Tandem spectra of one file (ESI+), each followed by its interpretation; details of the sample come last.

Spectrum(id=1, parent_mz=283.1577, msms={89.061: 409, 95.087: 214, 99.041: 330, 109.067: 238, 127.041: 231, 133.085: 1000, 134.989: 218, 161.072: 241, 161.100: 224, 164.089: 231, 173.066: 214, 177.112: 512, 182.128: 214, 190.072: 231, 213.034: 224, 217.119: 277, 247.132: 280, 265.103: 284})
Fragments with one fitting formula: 89.061 C4H9O2+. Retention 2.4 min.

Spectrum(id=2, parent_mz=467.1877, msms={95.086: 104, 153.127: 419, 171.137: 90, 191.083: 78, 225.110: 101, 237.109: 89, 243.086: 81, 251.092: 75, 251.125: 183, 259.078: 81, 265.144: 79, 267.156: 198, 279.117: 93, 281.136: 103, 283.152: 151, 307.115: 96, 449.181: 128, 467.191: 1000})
Fragments with one fitting formula: 95.086 C7H11+. Formula candidates: C25H25F2N4O3+, score 0.27; C22H26F3N4O4+, score 0.18. Retention 2.9 min.

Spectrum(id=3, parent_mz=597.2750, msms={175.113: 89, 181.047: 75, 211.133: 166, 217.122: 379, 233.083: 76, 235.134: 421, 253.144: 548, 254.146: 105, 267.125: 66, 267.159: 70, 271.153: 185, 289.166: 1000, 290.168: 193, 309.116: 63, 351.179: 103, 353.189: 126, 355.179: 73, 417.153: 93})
Ion C26H45O15+, likely [M+H]+ of C26H44O15; structure open. Retention 3.2 min.
Annotated peaks: m/z 211.133 C12H19O3+; m/z 217.122 C14H17O2+; m/z 235.134 C14H19O3+; m/z 253.144 C14H21O4+; m/z 267.159 C15H23O4+; m/z 271.153 C14H23O5+; m/z 289.166 C14H25O6+; m/z 309.116 C12H21O9+

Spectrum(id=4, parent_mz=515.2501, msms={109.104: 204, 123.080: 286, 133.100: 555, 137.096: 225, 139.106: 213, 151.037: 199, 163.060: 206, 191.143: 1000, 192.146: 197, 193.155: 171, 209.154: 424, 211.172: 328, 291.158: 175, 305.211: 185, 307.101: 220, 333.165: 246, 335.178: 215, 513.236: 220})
Ion formula probably C25H39O11+. Retention 3.7 min.

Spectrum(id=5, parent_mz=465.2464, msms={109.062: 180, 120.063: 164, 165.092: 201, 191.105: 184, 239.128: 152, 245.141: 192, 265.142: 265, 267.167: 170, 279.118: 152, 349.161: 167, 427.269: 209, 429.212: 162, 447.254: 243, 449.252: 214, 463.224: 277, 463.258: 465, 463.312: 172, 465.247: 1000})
Fragments with one fitting formula: 165.092 C10H13O2+. Retention 4.1 min.

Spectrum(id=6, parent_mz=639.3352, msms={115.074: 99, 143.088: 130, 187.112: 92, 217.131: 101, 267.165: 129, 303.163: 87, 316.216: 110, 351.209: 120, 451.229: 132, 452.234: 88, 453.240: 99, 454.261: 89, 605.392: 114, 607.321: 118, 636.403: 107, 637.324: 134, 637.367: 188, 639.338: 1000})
The ion is C31H52NaO12+. This ion alone may not settle the call. Retention 5.7 min.

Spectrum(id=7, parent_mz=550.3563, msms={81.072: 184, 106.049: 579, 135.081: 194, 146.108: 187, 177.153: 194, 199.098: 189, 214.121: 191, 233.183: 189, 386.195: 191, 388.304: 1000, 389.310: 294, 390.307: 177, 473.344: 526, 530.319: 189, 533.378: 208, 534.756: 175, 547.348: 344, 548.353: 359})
Mass differences fit C6H10O5 to 388.304. Retention 6.4 min.

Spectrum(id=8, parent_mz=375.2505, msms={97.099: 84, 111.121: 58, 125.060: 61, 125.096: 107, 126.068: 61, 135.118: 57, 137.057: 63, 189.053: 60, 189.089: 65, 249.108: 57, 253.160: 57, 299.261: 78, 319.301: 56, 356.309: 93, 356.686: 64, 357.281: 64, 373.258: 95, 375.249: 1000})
Ion formula probably C21H36NaO4+. This ion alone may not settle the call. Retention 6.8 min.

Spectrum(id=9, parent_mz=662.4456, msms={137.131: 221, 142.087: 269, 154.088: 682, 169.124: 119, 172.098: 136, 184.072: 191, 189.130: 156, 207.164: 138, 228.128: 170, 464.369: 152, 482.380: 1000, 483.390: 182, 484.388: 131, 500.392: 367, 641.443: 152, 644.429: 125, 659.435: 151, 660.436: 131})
Mass differences fit C6H10O5 to 500.392, C6H12O6 to 482.380. Fragments with one fitting formula: 142.087 C7H12NO2+. Retention 6.9 min.

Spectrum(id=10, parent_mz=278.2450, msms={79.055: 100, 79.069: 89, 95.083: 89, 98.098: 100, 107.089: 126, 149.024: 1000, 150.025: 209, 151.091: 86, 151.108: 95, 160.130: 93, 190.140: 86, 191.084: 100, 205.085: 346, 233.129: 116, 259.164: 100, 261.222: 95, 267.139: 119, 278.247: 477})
No confident match or formula. Retention 7.4 min.

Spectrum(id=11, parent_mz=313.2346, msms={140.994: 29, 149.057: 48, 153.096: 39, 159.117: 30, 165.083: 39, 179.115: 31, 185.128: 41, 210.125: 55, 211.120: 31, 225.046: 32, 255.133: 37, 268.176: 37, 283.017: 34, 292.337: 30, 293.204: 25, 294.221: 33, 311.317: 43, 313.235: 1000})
Mass differences fit C2H7N to 268.176. Retention 9.0 min.

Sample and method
Listed for the study as a whole: Homo sapiens, environmental samples
Mass spectrometer: maXis
Preparation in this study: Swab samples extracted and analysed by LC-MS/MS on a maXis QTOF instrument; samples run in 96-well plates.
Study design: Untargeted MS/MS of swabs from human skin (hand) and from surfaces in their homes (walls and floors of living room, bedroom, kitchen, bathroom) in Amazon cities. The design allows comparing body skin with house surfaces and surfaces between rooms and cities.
Material: house wall surface
Dataset: Amazon skin and environmental samples
Tags: Amazon, skin, environment
